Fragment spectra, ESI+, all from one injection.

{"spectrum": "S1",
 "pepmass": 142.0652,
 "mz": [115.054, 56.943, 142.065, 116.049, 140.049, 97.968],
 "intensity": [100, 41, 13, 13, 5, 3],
 "annotation": ["C9H7+ (loss of HCN)", "", "precursor", "C8H6N+ (loss of C2H2)", "", ""]}
-> Ion C10H8N+, likely [M+H]+ of C10H7N; structure open. Confidence 0.71.
Possible structures for C10H7N [M+H]+ (probability): 3H-indene-5-carbonitrile, N#Cc1ccc2c(c1)CC=C2, p=16% | 3H-indene-4-carbonitrile, N#Cc1cccc2c1CC=C2, p=8% | something else, p=76%

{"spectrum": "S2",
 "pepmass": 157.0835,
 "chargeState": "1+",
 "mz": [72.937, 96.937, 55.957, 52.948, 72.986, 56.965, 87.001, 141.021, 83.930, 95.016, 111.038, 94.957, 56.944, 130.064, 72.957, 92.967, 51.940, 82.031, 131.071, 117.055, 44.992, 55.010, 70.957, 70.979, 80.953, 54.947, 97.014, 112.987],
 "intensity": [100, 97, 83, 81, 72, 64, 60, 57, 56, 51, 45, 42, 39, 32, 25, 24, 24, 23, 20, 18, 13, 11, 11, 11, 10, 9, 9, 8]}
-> Formula: undetermined. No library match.

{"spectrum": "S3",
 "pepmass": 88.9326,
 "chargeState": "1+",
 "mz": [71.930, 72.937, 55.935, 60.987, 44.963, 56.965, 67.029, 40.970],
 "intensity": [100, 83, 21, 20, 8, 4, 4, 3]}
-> Reads as inorganic or metal-containing ion. Confidence 0.80.

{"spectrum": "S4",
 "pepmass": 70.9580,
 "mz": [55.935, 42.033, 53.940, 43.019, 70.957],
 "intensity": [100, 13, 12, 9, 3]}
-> Reads as inorganic or metal-containing ion. Confidence 0.80.

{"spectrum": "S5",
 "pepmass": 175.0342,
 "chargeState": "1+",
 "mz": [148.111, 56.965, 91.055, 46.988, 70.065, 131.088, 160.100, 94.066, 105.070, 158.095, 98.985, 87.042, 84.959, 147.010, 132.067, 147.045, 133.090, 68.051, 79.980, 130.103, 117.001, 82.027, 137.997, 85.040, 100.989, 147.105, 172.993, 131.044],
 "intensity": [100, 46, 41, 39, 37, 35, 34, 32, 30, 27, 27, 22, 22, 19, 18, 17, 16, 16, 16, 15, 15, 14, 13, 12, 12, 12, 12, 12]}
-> Mass differences fit CO2 to 131.044. By mass alone: 85.040 C3H5N2O+. Formula: undetermined. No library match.

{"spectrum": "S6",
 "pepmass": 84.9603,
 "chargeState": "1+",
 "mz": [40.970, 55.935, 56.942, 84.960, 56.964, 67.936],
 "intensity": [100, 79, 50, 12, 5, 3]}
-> Reads as inorganic or metal-containing ion. Confidence 0.80.

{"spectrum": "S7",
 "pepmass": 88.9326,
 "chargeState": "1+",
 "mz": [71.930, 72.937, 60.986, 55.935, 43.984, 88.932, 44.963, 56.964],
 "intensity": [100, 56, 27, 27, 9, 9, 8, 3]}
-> Reads as inorganic or metal-containing ion. Confidence 0.80.

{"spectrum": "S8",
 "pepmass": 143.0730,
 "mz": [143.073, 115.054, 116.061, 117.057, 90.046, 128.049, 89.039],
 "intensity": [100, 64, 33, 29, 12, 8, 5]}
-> Mass differences fit HCN to 116.061. By mass alone: 128.049 C9H6N+, 115.054 C9H7+, 89.039 C7H5+. Formula: undetermined. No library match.

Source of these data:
Species: Homo sapiens
Acquired on: 6545 Q-TOF LC/MS
Dose: 30 uL injection
Data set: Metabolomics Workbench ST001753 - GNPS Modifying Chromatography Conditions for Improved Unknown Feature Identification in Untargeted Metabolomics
